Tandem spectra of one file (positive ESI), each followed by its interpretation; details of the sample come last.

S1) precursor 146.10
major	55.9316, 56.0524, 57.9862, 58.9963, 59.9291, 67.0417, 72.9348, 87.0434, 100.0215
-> Likely inorganic or metal-containing ion. This scan alone may not settle the call. Estimated probability 0.78. Retention time: 1.5 min.

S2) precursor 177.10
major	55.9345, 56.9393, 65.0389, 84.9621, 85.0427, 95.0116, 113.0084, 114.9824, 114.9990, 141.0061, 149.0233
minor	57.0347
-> Likely inorganic or metal-containing ion. This scan alone may not settle the call. Estimated probability 0.78. Retention time: 1.5 min.

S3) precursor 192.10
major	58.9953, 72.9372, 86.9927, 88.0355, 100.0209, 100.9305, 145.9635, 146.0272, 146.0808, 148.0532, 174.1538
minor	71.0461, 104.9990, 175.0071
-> Likely inorganic or metal-containing ion. This scan alone may not settle the call. Estimated probability 0.78. Retention time: 1.5 min.

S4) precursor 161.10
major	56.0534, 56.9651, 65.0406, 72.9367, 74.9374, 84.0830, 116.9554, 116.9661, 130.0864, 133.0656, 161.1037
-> Likely inorganic or metal-containing ion. This scan alone may not settle the call. Estimated probability 0.78. Retention time: 1.5 min.

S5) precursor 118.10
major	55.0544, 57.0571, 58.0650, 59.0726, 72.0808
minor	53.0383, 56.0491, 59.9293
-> Unknown. Retention time: 1.5 min.

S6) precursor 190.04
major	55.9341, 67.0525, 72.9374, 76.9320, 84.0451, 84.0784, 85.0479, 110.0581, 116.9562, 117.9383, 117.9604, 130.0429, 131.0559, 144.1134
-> Likely inorganic or metal-containing ion. This scan alone may not settle the call. Estimated probability 0.78. Retention time: 1.5 min.

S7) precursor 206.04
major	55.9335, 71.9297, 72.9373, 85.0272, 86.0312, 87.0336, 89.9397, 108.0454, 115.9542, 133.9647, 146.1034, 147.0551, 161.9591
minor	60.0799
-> Likely inorganic or metal-containing ion. This scan alone may not settle the call. Estimated probability 0.78. Retention time: 1.5 min.

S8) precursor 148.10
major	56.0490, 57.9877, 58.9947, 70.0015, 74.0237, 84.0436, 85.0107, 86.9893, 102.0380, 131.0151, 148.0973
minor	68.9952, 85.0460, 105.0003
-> Likely inorganic or metal-containing ion. This scan alone may not settle the call. Estimated probability 0.78. Retention time: 1.5 min.

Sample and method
Source: Mus musculus
MS platform: ABI Sciex 5600 TripleTOF
Study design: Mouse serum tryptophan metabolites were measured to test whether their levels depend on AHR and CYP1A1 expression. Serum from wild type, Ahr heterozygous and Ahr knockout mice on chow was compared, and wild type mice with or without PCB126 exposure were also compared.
Sample: treatment: none (chow diet); genotype: Ahr heterozygous (Ahr+/-); material: serum; chromatography: Reversed phase; ACQUITY UPLC BEH C18 (100 x 2.1mm,1.7um)
Dataset: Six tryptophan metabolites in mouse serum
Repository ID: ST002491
